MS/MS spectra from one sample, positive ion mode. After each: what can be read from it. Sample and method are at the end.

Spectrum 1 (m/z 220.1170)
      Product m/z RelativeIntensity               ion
          90.0550               184 C3H8NO2+ loss of C6H10O3
         103.0717                58
         116.0295                60
         132.1007                27 C6H14NO2+ loss of C3H4O3
         142.0865                75 C7H12NO2+ loss of C2H6O3
         150.1060                46
         155.9308                39
         166.0826                27
         184.0969               238 C9H14NO3+ loss of 2 H2O
         192.0928                38
         195.8699                27
         202.1033               134
         205.9367                42
         211.9184                39
         220.1182               999       precursor
-> [M+H]+ of C9H17NO5, probably pantothenic acid, CC(C)(CO)C(O)C(=O)NCCC(=O)O. A better scan would help confirm this. Estimated probability 0.86. RT 52 s.
Ranked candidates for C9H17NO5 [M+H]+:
  pantothenic acid, CC(C)(CO)C(O)C(=O)NCCC(=O)O, p=0.86
  not listed, p=0.14

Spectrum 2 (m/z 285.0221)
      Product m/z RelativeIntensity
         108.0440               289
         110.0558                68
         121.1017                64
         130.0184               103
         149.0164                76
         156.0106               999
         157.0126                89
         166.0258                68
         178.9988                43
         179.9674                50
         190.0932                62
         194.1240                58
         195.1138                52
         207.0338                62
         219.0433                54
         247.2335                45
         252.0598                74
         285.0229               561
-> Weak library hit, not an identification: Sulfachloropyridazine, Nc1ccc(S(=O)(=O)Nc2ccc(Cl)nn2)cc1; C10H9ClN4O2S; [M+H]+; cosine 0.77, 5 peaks. No confident formula. RT 169 s.

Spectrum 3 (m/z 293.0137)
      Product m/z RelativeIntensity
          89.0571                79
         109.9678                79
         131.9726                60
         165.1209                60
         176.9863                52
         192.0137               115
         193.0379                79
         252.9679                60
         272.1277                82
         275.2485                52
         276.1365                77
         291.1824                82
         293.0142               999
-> The ion is C9H10N4NaO2S2+. This ion alone may not settle the call. RT 152 s.

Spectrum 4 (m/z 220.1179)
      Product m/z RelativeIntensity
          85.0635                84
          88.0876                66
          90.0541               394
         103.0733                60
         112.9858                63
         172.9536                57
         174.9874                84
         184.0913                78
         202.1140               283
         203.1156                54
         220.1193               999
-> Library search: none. No confident formula. Fragments with one fitting formula: 90.0541 C3H8NO2+, 88.0876 C3H10N3+. RT 53 s.

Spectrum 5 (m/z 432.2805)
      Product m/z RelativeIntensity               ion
          89.0585               250         C4H9O2+
          90.0608                24
         107.0697                18
         133.0845               349
         134.0895                26
         175.0982                15
         177.1110               155        C8H17O4+
         221.1373                42       C10H21O5+
         227.1008                11
         265.1675                26
         283.1757                26
         327.2009                28
         328.2040                10
         371.2284                41 C16H35O9+ loss of C2H7NO
         397.2366                14
         415.2535               999 C18H39O10+ loss of NH3
         416.2590               214
         432.2793               341       precursor
-> [M+NH4]+ of C18H38O10, probably Nonaethylene glycol, OCCOCCOCCOCCOCCOCCOCCOCCOCCO. Estimated probability 0.87. RT 157 s.
Ranked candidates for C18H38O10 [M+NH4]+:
  Nonaethylene glycol, OCCOCCOCCOCCOCCOCCOCCOCCOCCO, p=0.87
  not listed, p=0.13

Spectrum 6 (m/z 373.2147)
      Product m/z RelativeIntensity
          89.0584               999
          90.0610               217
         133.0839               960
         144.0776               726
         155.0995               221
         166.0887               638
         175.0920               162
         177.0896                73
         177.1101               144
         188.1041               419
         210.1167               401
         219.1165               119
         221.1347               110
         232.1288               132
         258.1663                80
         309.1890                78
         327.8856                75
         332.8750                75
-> Likely magnesium adduct ion: MgC11H33N4O8+. Estimated probability 0.58. RT 190 s.

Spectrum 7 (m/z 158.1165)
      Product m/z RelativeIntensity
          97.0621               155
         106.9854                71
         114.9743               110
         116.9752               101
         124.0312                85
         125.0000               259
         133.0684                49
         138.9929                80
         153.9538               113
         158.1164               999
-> Best ion formula, uncertain: C8H16NO2+. A better scan would help confirm this. RT 138 s.

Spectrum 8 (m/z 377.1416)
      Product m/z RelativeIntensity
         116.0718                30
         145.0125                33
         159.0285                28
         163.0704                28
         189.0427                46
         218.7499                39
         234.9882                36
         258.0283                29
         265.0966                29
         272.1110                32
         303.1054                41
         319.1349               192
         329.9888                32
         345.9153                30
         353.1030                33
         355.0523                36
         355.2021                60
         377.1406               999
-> Best ion formula, uncertain: C14H26NaO10+. A better scan would help confirm this. RT 143 s.

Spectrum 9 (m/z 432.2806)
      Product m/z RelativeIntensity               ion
          87.0434                11
          89.0585               282         C4H9O2+
         133.0845               253
         134.0885                29
         177.1101               126
         221.1358                67
         283.1700                17
         309.1822                21
         327.2019                36
         353.2173                12
         371.2289                48 C16H35O9+ loss of C2H7NO
         415.2532               999 C18H39O10+ loss of NH3
         416.2557               129
         417.2612                54
         432.2786               333       precursor
-> [M+NH4]+ of C18H38O10, probably Nonaethylene glycol, OCCOCCOCCOCCOCCOCCOCCOCCOCCO. Class: Organooxygen compounds. Estimated probability 0.87. RT 156 s.
Ranked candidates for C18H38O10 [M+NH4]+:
  Nonaethylene glycol, OCCOCCOCCOCCOCCOCCOCCOCCOCCO, p=0.87
  not listed, p=0.13

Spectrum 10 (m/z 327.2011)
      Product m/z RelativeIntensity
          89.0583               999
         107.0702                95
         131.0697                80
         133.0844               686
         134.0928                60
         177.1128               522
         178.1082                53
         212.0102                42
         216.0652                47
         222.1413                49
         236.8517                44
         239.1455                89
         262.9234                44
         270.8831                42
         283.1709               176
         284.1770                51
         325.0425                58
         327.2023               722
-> Best ion formula, uncertain: C14H31O8+. A better scan would help confirm this. RT 140 s.

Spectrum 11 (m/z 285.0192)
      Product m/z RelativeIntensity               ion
          92.0491               182 C6H6N+ loss of C4H4ClN3O2S
          93.0502                68
         108.0437                86 C6H6NO+ loss of C4H4ClN3OS
         120.0538                31
         130.0174                51
         146.1007                31
         149.0939                33
         150.0659                28
         156.0109               999 C6H6NO2S+ loss of C4H4ClN3
         157.0141               159
         221.8494                31
         234.0619                40
         241.0658                35
         247.2384                31
         262.9163                39
         267.1732                36
         283.2686                28
         285.0210               395       precursor
-> Likely Sulfachloropyridazine, Nc1ccc(S(=O)(=O)Nc2ccc(Cl)nn2)cc1 or a close isomer (C10H9ClN4O2S, [M+H]+). Class: Benzene and substituted derivatives. A better scan would help confirm this. Estimated probability 0.80. RT 166 s.
Ranked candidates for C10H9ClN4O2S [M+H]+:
  Sulfaclozine, Nc1ccc(S(=O)(=O)Nc2cncc(Cl)n2)cc1, p=0.30
  Sulfachloropyridazine, Nc1ccc(S(=O)(=O)Nc2ccc(Cl)nn2)cc1, p=0.23
  sulfachlorpyrazine, Nc1ccc(S(=O)(=O)Nc2cnc(Cl)cn2)cc1, p=0.03
  not listed, p=0.44

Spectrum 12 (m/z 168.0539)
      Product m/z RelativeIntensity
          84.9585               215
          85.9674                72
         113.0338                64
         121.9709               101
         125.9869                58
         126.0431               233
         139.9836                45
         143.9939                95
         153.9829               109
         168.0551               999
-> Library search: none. No confident formula. Mass differences fit C2H2O to 126.0431. Fragments with one fitting formula: 113.0338 C4H5N2O2+. RT 132 s.

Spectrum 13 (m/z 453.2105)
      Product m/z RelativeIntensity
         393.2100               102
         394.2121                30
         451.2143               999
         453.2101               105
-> Best ion formula, uncertain: C18H38KO10+. This ion alone may not settle the call. Much of the strong signal is not assigned to this ion. RT 158 s.

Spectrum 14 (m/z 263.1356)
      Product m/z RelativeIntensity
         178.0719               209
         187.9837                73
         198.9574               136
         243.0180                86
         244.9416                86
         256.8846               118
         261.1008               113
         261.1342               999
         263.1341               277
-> Best ion formula, uncertain: C12H20N2NaO3+. This ion alone may not settle the call. RT 112 s.

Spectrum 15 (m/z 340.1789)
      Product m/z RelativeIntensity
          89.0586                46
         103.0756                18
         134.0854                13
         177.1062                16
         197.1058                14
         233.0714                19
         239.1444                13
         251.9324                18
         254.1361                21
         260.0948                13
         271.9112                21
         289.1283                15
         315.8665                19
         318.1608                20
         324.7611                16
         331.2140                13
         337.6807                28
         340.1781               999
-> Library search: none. No confident formula. Fragments with one fitting formula: 103.0756 C5H11O2+, 89.0586 C4H9O2+. RT 183 s.

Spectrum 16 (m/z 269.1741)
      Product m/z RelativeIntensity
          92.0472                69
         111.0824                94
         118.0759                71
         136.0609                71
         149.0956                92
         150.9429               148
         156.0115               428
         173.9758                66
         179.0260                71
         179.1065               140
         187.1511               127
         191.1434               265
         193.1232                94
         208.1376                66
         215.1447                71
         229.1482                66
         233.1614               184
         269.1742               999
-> Best ion formula, uncertain: C15H25O4+. RT 148 s.

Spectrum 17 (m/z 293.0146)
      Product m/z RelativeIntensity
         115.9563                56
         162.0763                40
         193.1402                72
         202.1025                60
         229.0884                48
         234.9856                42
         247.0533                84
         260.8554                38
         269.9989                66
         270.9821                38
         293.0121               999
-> The ion is C9H10N4NaO2S2+. This ion alone may not settle the call. RT 150 s.

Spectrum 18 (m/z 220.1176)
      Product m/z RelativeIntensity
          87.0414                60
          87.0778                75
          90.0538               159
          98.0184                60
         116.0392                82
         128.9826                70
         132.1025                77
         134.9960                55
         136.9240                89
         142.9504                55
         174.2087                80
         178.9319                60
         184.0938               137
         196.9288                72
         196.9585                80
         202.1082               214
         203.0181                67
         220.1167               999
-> Likely formula C9H17NO5 ([M+H]+, ion C9H18NO5+). RT 51 s.

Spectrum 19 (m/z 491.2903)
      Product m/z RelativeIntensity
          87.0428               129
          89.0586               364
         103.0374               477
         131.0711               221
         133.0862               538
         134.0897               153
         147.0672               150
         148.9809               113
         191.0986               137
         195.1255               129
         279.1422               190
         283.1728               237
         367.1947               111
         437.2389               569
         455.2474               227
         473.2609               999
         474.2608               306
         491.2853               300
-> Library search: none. No confident formula. Mass differences fit NH3 to 474.2608. Fragments with one fitting formula: 133.0862 C6H13O3+, 89.0586 C4H9O2+, 87.0428 C4H7O2+. RT 165 s.

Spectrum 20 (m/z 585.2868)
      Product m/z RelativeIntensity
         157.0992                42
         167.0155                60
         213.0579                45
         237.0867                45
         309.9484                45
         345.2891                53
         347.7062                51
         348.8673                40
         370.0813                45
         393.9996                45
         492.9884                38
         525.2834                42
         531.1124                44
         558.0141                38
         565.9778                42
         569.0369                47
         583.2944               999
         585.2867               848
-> Best ion formula, uncertain: C24H50KO13+. A better scan would help confirm this. RT 174 s.

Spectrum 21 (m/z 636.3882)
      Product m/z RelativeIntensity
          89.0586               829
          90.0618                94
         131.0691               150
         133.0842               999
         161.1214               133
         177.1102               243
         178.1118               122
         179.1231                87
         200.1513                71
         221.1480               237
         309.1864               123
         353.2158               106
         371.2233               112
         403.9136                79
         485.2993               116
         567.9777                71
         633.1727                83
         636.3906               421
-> Best ion formula, uncertain: C31H59NO10P+. RT 183 s.

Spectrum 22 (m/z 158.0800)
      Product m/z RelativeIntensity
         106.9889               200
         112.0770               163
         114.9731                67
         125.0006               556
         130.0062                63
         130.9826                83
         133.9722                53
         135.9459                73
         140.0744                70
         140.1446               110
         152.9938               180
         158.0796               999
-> Best ion formula, uncertain: C7H12NO3+. A better scan would help confirm this. RT 47 s.

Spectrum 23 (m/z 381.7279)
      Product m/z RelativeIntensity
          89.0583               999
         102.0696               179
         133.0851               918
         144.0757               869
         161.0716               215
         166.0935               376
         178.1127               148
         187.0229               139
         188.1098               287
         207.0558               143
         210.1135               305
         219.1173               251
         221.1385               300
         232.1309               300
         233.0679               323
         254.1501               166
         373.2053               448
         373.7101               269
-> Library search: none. No confident formula. Fragments with one fitting formula: 144.0757 C5H10N3O2+. RT 190 s.

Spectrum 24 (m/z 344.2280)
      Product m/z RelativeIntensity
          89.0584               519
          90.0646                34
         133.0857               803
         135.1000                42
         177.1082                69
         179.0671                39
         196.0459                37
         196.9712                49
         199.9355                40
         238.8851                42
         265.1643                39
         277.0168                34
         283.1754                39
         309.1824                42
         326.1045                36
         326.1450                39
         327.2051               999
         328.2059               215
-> The ion is C14H34NO8+. This ion alone may not settle the call. RT 140 s.

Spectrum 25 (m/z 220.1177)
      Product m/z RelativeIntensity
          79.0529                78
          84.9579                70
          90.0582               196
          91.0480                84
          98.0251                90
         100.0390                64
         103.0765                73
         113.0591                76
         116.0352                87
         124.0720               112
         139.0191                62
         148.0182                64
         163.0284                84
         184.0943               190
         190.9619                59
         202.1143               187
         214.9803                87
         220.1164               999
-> The ion is C9H18NO5+. RT 56 s.

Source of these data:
Sample origin: Homo sapiens
Instrument: maXis
Study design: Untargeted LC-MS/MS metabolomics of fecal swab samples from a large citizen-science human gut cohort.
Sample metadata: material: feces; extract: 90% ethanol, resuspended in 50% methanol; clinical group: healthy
Data set: AmericanGut3K dataset
